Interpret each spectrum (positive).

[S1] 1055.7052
(81.0699 321) "C6H9+"
(87.0442 491) "C4H7O2+"
(89.0598 999) "C4H9O2+"
(91.0542 274) "C7H7+"
(93.0699 352) "C7H9+"
(95.0854 294) "C7H11+"
(133.0861 402)
(311.2934 266) "C20H39O2+"
(312.2964 536)
(1055.6960 362) "C52H104NaO19+ (precursor)"
-> Likely formula C52H104O19 ([M+Na]+, ion C52H104NaO19+). This ion alone may not settle the call. (p = 0.86). Elutes at 501 s.

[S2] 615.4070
(59.0495 42) "C3H7O+"
(71.0858 28) "C5H11+"
(73.0649 86) "C4H9O+"
(87.0440 27) "C4H7O2+"
(89.0598 105) "C4H9O2+"
(131.1067 32) "C7H15O2+"
(133.0860 51)
(227.2007 30) "C14H27O2+"
(359.1680 22) "C15H28NaO8+"
(615.4081 999) "C31H60NaO10+ (precursor)"
-> Best ion formula, uncertain: C31H60NaO10+. (p = 0.51). Elutes at 501 s.
Possible structures for C31H60O10 [M+Na]+ (probability): C=CCOCCOCCOCCOCCOCCOCCOCCOCCOC(=O)CCCCCCCCCCC (0.11) | not listed (0.89)

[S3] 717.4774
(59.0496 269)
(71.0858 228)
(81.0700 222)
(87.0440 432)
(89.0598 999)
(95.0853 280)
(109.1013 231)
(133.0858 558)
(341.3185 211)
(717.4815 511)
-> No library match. Candidate ion formulas, none certain: C38H69O12+, score 0.75. Top candidate: [M+H]+ of C38H68O12. Under C38H69O12+: fragments: 109.1013 C8H13+, 95.0853 C7H11+, 89.0598 C4H9O2+, 87.0440 C4H7O2+, 81.0700 C6H9+, 71.0858 C5H11+, 59.0496 C3H7O+. Elutes at 502 s.

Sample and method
Source: Homo sapiens
MS platform: Q Exactive
Study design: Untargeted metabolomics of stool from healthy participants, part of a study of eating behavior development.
Sample metadata: method: C18 RP-UHPLC, Q Exactive, positive mode; extract: ethanol-water (9:1); clinical group: healthy; material: stool
Data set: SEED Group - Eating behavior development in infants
Keywords: Metabolomics
MassIVE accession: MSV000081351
